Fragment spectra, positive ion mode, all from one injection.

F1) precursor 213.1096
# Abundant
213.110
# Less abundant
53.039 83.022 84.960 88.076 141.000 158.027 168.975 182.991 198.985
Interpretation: Ion formula probably C9H18NaO4+. The call may need more than this one scan. RT = 362 s

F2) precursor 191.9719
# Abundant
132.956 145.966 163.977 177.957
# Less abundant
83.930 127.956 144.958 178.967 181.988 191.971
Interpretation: Likely inorganic or metal-containing ion. RT = 361 s

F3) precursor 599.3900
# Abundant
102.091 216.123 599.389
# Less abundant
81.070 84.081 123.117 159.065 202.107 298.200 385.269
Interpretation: Formula candidates: C31H55N2O9+ (93% of fragment height). Assuming C31H55N2O9+: fragment formulas: 385.269 C20H37N2O5+, 298.200 C16H28NO4+, 216.123 C10H18NO4+, 202.107 C9H16NO4+, 159.065 C7H11O4+, 123.117 C9H15+, 102.091 C5H12NO+, 84.081 C5H10N+, 81.070 C6H9+. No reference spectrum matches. RT = 357 s

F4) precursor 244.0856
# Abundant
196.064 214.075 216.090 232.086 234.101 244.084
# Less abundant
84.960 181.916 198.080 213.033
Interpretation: Likely metal adduct ion. RT = 358 s

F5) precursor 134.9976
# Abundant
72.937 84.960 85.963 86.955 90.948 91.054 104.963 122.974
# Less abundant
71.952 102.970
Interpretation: Likely inorganic or metal-containing ion. RT = 358 s

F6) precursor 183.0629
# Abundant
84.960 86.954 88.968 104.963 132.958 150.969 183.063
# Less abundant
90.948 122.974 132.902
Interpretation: Likely inorganic or metal-containing ion. RT = 362 s

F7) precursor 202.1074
# Abundant
102.091 [C5H12NO+] 145.049 [C6H9O4+] 188.999 202.108 [precursor]
# Less abundant
84.081 [C5H10N+] 99.044 [C5H7O2+] 101.024 [C4H5O3+] 156.139 160.014 170.990
Interpretation: Ion formula probably C9H16NO4+. RT = 359 s

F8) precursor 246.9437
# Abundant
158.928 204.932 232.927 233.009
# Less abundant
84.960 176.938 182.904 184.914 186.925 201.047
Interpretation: Likely inorganic or metal-containing ion. RT = 361 s

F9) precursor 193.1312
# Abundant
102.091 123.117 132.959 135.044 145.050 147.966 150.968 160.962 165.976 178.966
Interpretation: Likely inorganic or metal-containing ion. This scan alone may not settle the call. RT = 361 s

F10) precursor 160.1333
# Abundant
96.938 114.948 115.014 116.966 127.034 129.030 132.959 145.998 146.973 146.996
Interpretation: Ion C8H18NO2+, likely [M+NH4]+ of C8H14O2; structure open. Some main peaks are unassigned, so the spectrum may be mixed. RT = 362 s

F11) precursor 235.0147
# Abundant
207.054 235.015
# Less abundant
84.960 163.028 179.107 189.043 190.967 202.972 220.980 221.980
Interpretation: Ion formula probably C8H8N2NaO3S+. This ion alone may not settle the call. RT = 358 s

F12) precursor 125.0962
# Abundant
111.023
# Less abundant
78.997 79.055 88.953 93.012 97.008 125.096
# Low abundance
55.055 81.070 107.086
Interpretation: Ion formula C8H13O+; adduct and structure open. May be an in-source fragment. Some main peaks are unassigned, so the spectrum may be mixed. RT = 359 s

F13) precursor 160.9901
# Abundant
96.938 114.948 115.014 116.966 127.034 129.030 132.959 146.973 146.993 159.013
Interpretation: Neutral losses: C2H4 to 132.959, C2H6O to 114.948. No formula scored well. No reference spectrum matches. RT = 361 s

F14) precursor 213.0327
# Abundant
213.033 [precursor]
# Less abundant
84.960 92.050 [C6H6N+] 131.060 [C8H7N2+] 141.000 [C6H5O2S+] 147.055 [C8H7N2O+] 168.974 198.991
# Low abundance
83.022 158.027 [C6H8NO2S+]
Interpretation: Ion formula probably C8H9N2O3S+. RT = 360 s.
Structure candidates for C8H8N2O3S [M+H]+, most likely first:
1-methylbenzimidazole-2-sulfonic acid, Cn1c(S(=O)(=O)O)nc2ccccc21, p=10%
none of these, p=90%

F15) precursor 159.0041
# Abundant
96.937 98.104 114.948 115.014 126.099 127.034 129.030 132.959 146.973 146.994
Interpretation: Neutral losses: CO2 to 115.014. No formula scored well. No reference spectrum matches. RT = 358 s

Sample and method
Source: Mus musculus
Mass spectrometer: Q Exactive HF
Study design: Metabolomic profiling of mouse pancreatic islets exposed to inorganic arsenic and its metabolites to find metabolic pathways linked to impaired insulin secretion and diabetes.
This injection: material: pancreatic islets
Project: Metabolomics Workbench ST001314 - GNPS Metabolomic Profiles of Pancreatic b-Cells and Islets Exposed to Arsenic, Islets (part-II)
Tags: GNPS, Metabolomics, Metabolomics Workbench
